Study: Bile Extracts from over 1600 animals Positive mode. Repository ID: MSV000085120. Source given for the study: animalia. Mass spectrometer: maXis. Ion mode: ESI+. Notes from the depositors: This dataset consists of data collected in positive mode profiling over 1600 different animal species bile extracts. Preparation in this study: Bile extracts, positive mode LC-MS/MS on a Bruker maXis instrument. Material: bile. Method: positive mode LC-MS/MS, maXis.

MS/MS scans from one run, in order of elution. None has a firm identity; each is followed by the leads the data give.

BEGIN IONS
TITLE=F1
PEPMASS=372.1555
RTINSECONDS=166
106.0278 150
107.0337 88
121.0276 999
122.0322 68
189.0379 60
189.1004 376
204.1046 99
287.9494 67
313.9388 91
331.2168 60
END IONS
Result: Ion formula probably C19H22N3O5+. A better scan would help confirm this.
Peak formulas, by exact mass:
  189.1004 C11H13N2O+
  121.0276 C7H5O2+
  107.0337 C3H7O4+
  106.0278 C6H4NO+

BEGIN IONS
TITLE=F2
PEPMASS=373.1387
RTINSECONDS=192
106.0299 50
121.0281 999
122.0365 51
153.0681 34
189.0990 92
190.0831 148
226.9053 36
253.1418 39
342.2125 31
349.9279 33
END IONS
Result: Candidate ion formulas, none certain: C19H21N2O6+ (75% of fragment height). Top candidate: [M+H]+ of C19H20N2O6.

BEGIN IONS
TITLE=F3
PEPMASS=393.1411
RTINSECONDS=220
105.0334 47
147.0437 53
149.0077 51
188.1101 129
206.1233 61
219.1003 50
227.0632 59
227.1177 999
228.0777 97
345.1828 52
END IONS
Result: Ion formula probably C20H22N2NaO5+. This ion alone may not settle the call.
Peak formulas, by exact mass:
  227.1177 C14H15N2O+
  219.1003 C13H15O3+
  147.0437 C9H7O2+
  105.0334 C7H5O+

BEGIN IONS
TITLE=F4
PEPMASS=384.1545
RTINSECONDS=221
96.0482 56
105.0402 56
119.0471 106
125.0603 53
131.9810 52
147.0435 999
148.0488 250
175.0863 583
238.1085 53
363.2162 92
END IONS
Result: Ion formula probably C20H22N3O5+.
Peak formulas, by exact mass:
  175.0863 C10H11N2O+
  147.0435 C9H7O2+
  125.0603 C7H9O2+

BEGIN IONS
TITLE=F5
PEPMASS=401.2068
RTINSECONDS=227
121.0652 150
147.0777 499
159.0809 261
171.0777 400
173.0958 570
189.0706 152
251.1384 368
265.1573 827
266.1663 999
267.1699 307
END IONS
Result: Fragments with one fitting formula: 121.0652 C8H9O+.

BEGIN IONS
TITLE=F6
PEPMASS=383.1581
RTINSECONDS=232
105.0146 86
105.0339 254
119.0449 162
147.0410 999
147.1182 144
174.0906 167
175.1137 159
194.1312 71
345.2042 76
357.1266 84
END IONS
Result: Ion formula probably C21H23N2O5+.

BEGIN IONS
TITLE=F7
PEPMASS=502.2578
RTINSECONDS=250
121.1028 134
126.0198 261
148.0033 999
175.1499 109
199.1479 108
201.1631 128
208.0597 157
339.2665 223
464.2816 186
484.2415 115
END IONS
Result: Ion formula probably C26H41NNaO5S+. This ion alone may not settle the call.
Peak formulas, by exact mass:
  208.0597 C10H10NO4+
  201.1631 C15H21+
  199.1479 C15H19+
  175.1499 C10H23S+

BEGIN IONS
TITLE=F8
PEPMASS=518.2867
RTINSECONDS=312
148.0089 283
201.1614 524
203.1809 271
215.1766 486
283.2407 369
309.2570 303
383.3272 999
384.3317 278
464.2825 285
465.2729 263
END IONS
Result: Ion formula probably C25H45NO8P+.
